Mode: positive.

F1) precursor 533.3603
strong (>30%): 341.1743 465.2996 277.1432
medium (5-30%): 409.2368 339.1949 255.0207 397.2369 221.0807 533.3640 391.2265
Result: Neutral losses: C5H8 to 465.2996. Ion formula probably C35H49O4+. It comes off at 658 s.

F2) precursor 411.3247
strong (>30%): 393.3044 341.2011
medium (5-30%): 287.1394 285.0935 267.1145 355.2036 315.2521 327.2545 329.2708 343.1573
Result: Ion formula probably C28H43O2+. A better scan would help confirm this. Some main peaks are unassigned, so the spectrum may be mixed. It comes off at 672 s.

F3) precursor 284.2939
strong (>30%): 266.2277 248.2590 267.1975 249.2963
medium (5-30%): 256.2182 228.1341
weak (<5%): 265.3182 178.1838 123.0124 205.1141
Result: Ion formula probably C18H38NO+. Some main peaks are unassigned, so the spectrum may be mixed. It comes off at 676 s.

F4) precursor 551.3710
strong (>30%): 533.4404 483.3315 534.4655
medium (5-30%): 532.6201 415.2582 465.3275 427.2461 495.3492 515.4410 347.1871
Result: The ion is C35H51O5+. A better scan would help confirm this. Some main peaks are unassigned, so the spectrum may be mixed. It comes off at 676 s.

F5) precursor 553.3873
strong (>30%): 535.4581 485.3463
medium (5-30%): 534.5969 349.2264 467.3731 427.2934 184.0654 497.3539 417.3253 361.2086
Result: The ion is C35H53O5+. A better scan would help confirm this. Some main peaks are unassigned, so the spectrum may be mixed. It comes off at 690 s.

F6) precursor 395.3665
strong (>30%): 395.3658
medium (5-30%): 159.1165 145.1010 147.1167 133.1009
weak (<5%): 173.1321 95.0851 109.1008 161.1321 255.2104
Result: Ion formula probably C29H47+. Likely class: Steroids and steroid derivatives. It comes off at 674 s.
Structure candidates, most likely first: Ikshusterol, CCC(CCC(C)C1CCC2C3C(O)C=C4CC(O)CCC4(C)C3CCC12C)C(C)C as [M+H-2H2O]+: 19%; Stigmast-4-ene-3,6-diol, CCC(CCC(C)C1CCC2C3CC(O)C4=CC(O)CCC4(C)C3CCC12C)C(C)C as [M+H-2H2O]+: 4%; CCC(CCC(C)C1CCC2C3C=CC4=CC=CCC4(C)C3CCC12C)C(C)C as [M+H]+: 4%; something else: 73%

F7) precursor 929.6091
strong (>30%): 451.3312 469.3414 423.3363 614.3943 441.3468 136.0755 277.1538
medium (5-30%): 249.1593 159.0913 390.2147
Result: Low-mass fragments fit 159.0913 C10H11N2+, 136.0755 C8H10NO+. Possible markers: 159.0913 (tryptophan immonium), 136.0755 (tyrosine immonium). It comes off at 702 s.

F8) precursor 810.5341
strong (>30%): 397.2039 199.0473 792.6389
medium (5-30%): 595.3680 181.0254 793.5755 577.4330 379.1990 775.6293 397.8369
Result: The ion is C44H76NO12+. A better scan would help confirm this. It comes off at 655 s.

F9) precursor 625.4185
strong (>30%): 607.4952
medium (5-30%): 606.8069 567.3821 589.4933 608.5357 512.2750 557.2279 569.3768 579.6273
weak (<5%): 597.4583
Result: Ion formula probably C37H57N2O6+. A better scan would help confirm this. Some main peaks are unassigned, so the spectrum may be mixed. It comes off at 664 s.

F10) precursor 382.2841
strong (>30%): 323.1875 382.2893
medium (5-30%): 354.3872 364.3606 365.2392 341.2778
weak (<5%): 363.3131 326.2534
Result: Ion formula probably C24H36N3O+. A better scan would help confirm this. Some main peaks are unassigned, so the spectrum may be mixed. It comes off at 684 s.

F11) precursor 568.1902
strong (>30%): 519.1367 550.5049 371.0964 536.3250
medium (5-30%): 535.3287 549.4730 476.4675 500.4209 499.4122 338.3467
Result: Reads as siloxane background ion. A better scan would help confirm this. It comes off at 698 s.

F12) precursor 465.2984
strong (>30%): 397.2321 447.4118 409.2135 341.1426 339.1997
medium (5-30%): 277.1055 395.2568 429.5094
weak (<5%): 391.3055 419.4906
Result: Ion formula probably C30H41O4+. A better scan would help confirm this. Some main peaks are unassigned, so the spectrum may be mixed. It comes off at 665 s.

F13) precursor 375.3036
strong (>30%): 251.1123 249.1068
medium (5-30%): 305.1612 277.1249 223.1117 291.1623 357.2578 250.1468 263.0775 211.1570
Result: The ion is C28H39+. A better scan would help confirm this. Some main peaks are unassigned, so the spectrum may be mixed. It comes off at 678 s.

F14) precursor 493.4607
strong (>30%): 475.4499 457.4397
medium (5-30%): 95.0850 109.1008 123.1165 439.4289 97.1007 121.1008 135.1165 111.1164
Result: Neutral losses: H2O to 475.4499, 2 H2O to 457.4397, 3 H2O to 439.4289. Fragments: 475.4499 C32H59O2+, 457.4397 C32H57O+. Ion formula probably C32H61O3+. Likely class: Fatty Acyls. It comes off at 661 s.

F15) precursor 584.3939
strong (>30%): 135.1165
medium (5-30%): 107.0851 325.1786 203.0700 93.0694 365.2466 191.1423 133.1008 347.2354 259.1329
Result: Low-mass fragments fit 135.1165 C10H15+, 133.1008 C10H13+, 107.0851 C8H11+, 93.0694 C7H9+. Candidate ion formulas, none certain: C35H54NO6+, score 0.53. It comes off at 669 s.

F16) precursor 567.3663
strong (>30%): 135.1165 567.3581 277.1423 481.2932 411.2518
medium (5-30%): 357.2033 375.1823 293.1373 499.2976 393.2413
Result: Low-mass fragments fit 135.1165 C10H15+. Candidate ion formulas, none certain: C35H51O6+, score 0.65. It comes off at 662 s.

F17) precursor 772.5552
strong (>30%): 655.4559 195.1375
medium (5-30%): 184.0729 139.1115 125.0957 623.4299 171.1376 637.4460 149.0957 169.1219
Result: Low-mass fragments fit 171.1376 C10H19O2+, 169.1219 C10H17O2+, 149.0957 C10H13O+, 139.1115 C9H15O+, 125.0957 C8H13O+. It comes off at 703 s.

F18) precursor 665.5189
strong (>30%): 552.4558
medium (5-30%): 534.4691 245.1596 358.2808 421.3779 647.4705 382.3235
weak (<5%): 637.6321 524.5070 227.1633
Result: Ion formula probably C37H69N4O6+. A better scan would help confirm this. It comes off at 702 s.

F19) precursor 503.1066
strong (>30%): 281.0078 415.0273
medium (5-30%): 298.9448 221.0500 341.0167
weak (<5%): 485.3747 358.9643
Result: Reads as siloxane background ion. A better scan would help confirm this. It comes off at 686 s.

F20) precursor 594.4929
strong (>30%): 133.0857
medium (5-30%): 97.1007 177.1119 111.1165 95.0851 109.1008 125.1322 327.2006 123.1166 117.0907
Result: [M+NH4]+ of C32H64O8; a weak lead is CCCCCCCCC=CCCCCCCCCOCCOCCOCCOCCOCCOCCOCCO or something close to it. It comes off at 665 s.
Structure candidates for C32H64O8 [M+NH4]+, most likely first: CCCCCCCCC=CCCCCCCCCOCCOCCOCCOCCOCCOCCOCCO: 58%; something else: 42%

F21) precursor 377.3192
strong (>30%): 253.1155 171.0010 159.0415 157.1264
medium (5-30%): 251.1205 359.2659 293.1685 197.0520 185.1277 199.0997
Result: The ion is C28H41+. A better scan would help confirm this. Some main peaks are unassigned, so the spectrum may be mixed. It comes off at 676 s.

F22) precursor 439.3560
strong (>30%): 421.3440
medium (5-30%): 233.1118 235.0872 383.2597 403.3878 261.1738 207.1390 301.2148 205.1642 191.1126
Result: Fragments: 421.3440 C30H45O+, 301.2148 C20H29O2+. C30H47O2+; most likely C30H46O2 as [M+H]+. No structure assigned. It comes off at 704 s.

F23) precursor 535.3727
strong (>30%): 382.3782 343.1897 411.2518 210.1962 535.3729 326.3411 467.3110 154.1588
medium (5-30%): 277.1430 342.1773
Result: Neutral losses: C5H8 to 467.3110. Low-mass fragments fit 154.1588 C10H20N+. It comes off at 663 s.

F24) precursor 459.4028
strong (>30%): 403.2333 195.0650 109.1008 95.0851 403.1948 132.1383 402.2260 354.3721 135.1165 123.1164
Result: Ion formula probably C27H55O5+. A better scan would help confirm this. It comes off at 654 s.

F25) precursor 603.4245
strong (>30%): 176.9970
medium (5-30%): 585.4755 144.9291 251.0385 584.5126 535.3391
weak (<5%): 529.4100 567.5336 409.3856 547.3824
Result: Ion formula probably C36H59O7+. A better scan would help confirm this. Some main peaks are unassigned, so the spectrum may be mixed. It comes off at 697 s.

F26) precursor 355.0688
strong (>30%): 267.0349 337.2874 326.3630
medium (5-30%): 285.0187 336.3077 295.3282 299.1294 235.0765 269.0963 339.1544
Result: Reads as siloxane background ion. A better scan would help confirm this. It comes off at 695 s.

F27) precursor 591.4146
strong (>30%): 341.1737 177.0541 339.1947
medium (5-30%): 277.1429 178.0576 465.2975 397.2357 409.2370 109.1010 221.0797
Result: Low-mass fragments fit 109.1010 C8H13+. It comes off at 686 s.

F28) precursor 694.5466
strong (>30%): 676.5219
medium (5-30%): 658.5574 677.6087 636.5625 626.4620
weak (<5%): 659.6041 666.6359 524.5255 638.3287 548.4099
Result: Reads as inorganic or metal-containing ion. It comes off at 697 s.

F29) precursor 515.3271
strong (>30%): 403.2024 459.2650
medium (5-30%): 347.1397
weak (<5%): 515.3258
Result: Neutral losses: C4H8 to 459.2650. C31H48O4P+; most likely C31H47O4P as [M+H]+. No structure assigned. It comes off at 678 s.

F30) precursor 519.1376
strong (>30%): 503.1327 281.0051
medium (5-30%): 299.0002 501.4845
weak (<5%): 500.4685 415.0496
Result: Reads as siloxane background ion. A better scan would help confirm this. It comes off at 683 s.

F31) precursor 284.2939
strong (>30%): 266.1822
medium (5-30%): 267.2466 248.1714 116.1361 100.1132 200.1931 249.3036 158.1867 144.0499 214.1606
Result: Ion formula probably C18H38NO+. It comes off at 699 s.

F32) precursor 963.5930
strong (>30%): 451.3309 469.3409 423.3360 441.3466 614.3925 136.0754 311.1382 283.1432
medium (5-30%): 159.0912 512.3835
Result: Low-mass fragments fit 159.0912 C10H11N2+, 136.0754 C8H10NO+. Possible markers: 159.0912 (tryptophan immonium), 136.0754 (tyrosine immonium). It comes off at 700 s.

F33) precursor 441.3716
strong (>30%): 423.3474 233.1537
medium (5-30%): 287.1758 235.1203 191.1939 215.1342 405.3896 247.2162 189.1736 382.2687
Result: Ion formula probably C30H49O2+. A better scan would help confirm this. Some main peaks are unassigned, so the spectrum may be mixed. It comes off at 701 s.

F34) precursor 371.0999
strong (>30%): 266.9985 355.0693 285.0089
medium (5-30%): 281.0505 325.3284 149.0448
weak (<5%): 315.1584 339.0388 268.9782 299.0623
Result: Reads as siloxane background ion. A better scan would help confirm this. It comes off at 684 s.

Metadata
Source given for the study: soil microbial community
Acquired on: LTQ Orbitrap Velos Pro
Method: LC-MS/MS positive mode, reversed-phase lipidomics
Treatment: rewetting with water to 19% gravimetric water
Time: 20 min after wet-up
Material: arid grassland soil
Dataset: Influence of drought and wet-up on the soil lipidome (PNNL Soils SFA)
